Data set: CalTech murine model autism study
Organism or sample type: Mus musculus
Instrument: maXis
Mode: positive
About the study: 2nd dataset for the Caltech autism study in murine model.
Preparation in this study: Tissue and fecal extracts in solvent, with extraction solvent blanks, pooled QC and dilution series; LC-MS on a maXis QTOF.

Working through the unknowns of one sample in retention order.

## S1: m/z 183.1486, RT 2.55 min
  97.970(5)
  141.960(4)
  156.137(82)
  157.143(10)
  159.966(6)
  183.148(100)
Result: Ion C10H19N2O+, likely [M+H]+ of C10H18N2O; structure open. This scan alone may not settle the call. Confidence 0.91.
Fragment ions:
- m/z 156.137 C9H18NO+ (HCN lost)
- m/z 183.148 C10H19N2O+ precursor

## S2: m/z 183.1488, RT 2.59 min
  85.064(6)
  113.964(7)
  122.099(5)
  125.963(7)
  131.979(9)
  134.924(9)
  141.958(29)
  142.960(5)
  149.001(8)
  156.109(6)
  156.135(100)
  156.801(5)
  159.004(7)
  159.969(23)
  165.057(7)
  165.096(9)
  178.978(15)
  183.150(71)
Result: Composition C10H19N2O+; not identified further. This scan alone may not settle the call. Some main peaks are unassigned, so the spectrum may be mixed.

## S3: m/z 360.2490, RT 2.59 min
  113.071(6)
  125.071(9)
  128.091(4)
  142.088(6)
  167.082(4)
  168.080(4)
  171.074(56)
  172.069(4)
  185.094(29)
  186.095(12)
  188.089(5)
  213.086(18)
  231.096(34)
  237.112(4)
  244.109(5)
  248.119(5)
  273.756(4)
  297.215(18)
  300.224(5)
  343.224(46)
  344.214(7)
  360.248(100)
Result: Mass differences fit NH3 to 343.224. By mass alone: 113.071 C5H9N2O+. No confident formula. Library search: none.

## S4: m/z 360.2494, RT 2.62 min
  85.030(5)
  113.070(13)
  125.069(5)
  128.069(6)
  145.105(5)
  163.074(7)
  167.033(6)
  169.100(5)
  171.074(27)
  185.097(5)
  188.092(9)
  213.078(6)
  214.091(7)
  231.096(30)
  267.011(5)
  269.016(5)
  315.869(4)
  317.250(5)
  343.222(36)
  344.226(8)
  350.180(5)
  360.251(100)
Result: Composition C17H34N3O5+; not identified further. This scan alone may not settle the call.

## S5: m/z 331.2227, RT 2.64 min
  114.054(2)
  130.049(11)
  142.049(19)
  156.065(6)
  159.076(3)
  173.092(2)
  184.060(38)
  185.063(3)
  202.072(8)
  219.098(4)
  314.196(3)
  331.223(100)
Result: Ion C16H31N2O5+, likely [M+H]+ of C16H30N2O5; structure open. Class: Carboxylic acids and derivatives. Confidence 0.92.
Fragment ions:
- m/z 114.054 C5H8NO2+
- m/z 130.049 C5H8NO3+
- m/z 142.049 C6H8NO3+
- m/z 156.065 C7H10NO3+
- m/z 159.076 C6H11N2O3+
- m/z 173.092 C7H13N2O3+
- m/z 202.072 C8H12NO5+
- m/z 219.098 C8H15N2O5+
- m/z 314.196 C16H28NO5+ (NH3 lost)
- m/z 331.223 C16H31N2O5+ precursor
Candidates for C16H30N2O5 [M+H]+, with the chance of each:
- CCCCC(CC)COC(=O)CCNC(CCC(N)=O)C(=O)O (in silico): 0.10
- CCCCCCCCOC(=O)CCNC(CCC(N)=O)C(=O)O (in silico): 0.03
- other: 0.87

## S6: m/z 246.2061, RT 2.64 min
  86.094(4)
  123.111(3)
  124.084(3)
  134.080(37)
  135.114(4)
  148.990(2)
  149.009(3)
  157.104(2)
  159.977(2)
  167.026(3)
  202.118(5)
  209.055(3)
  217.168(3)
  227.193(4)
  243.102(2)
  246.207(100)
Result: Best ion formula, uncertain: C13H28NO3+. This scan alone may not settle the call. Confidence 0.72.
Fragment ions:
- m/z 134.080 C5H12NO3+
- m/z 246.207 C13H28NO3+ precursor

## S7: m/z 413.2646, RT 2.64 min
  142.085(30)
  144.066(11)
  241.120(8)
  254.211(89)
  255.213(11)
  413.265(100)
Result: By mass alone: 144.066 C6H10NO3+. Tentative formulas, best first: C21H37N2O6+ 0.17. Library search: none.

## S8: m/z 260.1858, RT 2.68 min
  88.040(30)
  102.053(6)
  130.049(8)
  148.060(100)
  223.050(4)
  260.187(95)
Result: Best ion formula, uncertain: C13H26NO4+. This scan alone may not settle the call. Confidence 0.82.
Fragment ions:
- m/z 88.040 C3H6NO2+
- m/z 130.049 C5H8NO3+
- m/z 148.060 C5H10NO4+
- m/z 260.187 C13H26NO4+ precursor

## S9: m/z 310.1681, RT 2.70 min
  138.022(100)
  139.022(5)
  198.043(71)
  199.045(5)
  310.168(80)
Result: Tentative formulas, best first: C13H28NO5S+ 0.75. If right, neutral C13H27NO5S, [M+H]+. Under C13H28NO5S+: fragments: 198.043 C5H12NO5S+, 138.022 C3H8NO3S+. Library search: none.

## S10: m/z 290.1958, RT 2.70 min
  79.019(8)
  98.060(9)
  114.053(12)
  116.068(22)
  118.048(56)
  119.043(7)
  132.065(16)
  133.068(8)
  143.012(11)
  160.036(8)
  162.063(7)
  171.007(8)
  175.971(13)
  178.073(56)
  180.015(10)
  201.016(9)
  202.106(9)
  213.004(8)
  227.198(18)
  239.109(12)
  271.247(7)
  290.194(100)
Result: Best ion formula, uncertain: C14H28NO5+.

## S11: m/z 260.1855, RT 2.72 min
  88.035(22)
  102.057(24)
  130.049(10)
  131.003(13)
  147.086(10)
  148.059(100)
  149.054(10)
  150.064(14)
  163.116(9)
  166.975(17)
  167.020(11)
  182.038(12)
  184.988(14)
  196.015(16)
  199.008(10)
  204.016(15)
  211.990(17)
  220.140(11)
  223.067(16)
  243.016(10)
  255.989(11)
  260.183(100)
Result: Best ion formula, uncertain: C13H26NO4+. Some main peaks are unassigned, so the spectrum may be mixed.

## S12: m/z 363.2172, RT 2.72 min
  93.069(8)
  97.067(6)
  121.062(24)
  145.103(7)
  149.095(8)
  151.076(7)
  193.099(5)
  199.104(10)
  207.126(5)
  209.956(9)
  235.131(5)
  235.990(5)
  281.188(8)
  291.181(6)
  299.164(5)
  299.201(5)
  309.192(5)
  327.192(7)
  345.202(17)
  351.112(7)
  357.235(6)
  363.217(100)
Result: Ion C21H31O5+, likely [M+H]+ of C21H30O5; structure open.

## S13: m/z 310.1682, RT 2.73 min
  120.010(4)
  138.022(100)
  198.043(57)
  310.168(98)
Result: Tentative formulas, best first: C13H28NO5S+ 0.31; C16H25ClN3O+ 0.08. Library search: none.

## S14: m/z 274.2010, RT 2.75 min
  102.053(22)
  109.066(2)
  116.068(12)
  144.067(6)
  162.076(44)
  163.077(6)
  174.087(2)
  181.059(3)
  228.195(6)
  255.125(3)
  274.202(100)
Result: Ion C14H28NO4+, likely [M+H]+ of C14H27NO4; structure open. This scan alone may not settle the call. Confidence 0.74.
Fragment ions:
- m/z 109.066 C7H9O+
- m/z 162.076 C6H12NO4+
- m/z 228.195 C13H26NO2+ (CH2O2 lost)
- m/z 274.202 C14H28NO4+ precursor

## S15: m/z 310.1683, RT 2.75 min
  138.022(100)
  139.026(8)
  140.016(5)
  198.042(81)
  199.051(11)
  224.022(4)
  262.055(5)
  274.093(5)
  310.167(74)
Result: Tentative formulas, best first: C13H28NO5S+ 0.20. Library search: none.

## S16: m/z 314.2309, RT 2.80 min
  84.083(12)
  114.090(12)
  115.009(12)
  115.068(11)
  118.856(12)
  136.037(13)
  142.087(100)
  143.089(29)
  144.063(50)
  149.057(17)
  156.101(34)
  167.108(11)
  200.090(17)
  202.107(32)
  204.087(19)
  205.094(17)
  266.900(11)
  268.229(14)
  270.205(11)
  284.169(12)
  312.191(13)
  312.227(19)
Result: By mass alone: 167.108 C10H15O2+, 142.087 C7H12NO2+. No confident formula. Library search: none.

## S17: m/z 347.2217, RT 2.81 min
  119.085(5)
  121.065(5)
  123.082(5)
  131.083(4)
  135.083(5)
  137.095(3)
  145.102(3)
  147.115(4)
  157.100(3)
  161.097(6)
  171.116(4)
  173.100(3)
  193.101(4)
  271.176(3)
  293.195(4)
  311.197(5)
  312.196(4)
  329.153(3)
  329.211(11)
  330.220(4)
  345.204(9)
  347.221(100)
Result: Composition C21H31O4+; not identified further.

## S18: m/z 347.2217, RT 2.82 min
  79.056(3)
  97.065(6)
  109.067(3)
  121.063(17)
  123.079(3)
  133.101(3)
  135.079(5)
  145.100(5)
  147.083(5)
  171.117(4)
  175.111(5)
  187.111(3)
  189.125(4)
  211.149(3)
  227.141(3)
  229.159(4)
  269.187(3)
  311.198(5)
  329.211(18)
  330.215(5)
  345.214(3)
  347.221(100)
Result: Ion C21H31O4+, likely [M+H]+ of C21H30O4; structure open. Class: Steroids and steroid derivatives. Confidence 0.99.
Fragment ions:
- m/z 97.065 C6H9O+
- m/z 123.079 C8H11O+
- m/z 133.101 C10H13+
- m/z 135.079 C9H11O+
- m/z 171.117 C13H15+
- m/z 175.111 C12H15O+
- m/z 187.111 C13H15O+
- m/z 211.149 C16H19+
- m/z 227.141 C16H19O+
- m/z 229.159 C16H21O+
- m/z 311.198 C21H27O2+ (2 H2O lost)
- m/z 329.211 C21H29O3+ (H2O lost)
- m/z 347.221 C21H31O4+ precursor
Candidates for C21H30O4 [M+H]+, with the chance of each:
- CC12CCC(=O)CC1=CCC1C2C(O)CC2(C)C(C(=O)CO)CCC12: 0.30
- CC12CCC(=O)C=C1CCC1(C)C3CCC(C(=O)CO)C3CC(O)C21: 0.08
- 6beta-hydroxy-11-deoxycorticosterone, CC12CCC(=O)C=C1C(O)CC1C2CCC2(C)C(C(=O)CO)CCC12: 0.07
- other: 0.55

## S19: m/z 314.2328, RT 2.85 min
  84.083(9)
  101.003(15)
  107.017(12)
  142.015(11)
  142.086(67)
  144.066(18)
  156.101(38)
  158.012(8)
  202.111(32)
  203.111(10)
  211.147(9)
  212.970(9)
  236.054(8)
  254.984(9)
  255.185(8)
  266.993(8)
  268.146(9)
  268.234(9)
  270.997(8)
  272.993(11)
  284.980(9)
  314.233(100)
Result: Best ion formula, uncertain: C17H32NO4+.

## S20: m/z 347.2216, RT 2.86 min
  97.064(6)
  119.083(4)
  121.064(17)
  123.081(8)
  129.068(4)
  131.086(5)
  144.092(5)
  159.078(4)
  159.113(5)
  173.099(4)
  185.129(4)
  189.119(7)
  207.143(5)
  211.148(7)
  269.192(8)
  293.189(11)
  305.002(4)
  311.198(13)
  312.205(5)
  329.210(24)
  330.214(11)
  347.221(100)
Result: Tentatively Corticosterone, CC12CCC(=O)C=C1CCC1C2C(O)CC2(C)C(C(=O)CO)CCC12 or a related isomer (C21H30O4, [M+H]+). Confidence 0.68.
Fragment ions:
- m/z 97.064 C6H9O+
- m/z 121.064 C8H9O+
- m/z 123.081 C8H11O+
- m/z 131.086 C10H11+
- m/z 211.148 C16H19+
- m/z 269.192 C19H25O+ (C2H6O3 lost)
- m/z 293.189 C21H25O+ (3 H2O lost)
- m/z 311.198 C21H27O2+ (2 H2O lost)
- m/z 329.210 C21H29O3+ (H2O lost)
- m/z 347.221 C21H31O4+ precursor
Candidates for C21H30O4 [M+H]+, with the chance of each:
- Corticosterone, CC12CCC(=O)C=C1CCC1C2C(O)CC2(C)C(C(=O)CO)CCC12: 0.35
- 21-Deoxycortisol, CC(=O)C1(O)CCC2C3CCC4=CC(=O)CCC4(C)C3C(O)CC21C: 0.19
- 11alpha,15alpha-Dihydroxypregn-4-ene-3,20-dione, CC(=O)C1CC(O)C2C3CCC4=CC(=O)CCC4(C)C3C(O)CC12C: 0.05
- CC12CCC(=O)CC1=CCC1C2C(O)CC2(C)C(C(=O)CO)CCC12: 0.03
- other: 0.38

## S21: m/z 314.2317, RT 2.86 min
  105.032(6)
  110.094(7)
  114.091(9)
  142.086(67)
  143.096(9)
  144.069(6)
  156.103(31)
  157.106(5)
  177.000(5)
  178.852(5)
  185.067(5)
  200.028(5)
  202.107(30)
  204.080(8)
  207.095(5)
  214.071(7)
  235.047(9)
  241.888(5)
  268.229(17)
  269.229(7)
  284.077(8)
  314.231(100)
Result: Best ion formula, uncertain: C17H32NO4+. Confidence 0.80.
Fragment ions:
- m/z 105.032 C7H5O+
- m/z 114.091 C6H12NO+
- m/z 142.086 C7H12NO2+
- m/z 156.103 C8H14NO2+
- m/z 202.107 C9H16NO4+
- m/z 268.229 C16H30NO2+ (CH2O2 lost)
- m/z 314.231 C17H32NO4+ precursor

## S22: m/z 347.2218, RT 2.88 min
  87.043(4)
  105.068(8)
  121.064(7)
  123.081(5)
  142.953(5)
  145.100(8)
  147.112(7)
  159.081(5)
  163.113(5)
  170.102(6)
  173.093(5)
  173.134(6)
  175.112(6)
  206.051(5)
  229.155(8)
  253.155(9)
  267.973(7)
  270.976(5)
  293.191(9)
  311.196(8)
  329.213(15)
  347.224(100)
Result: Ion C21H31O4+, likely [M+H]+ of C21H30O4; structure open.
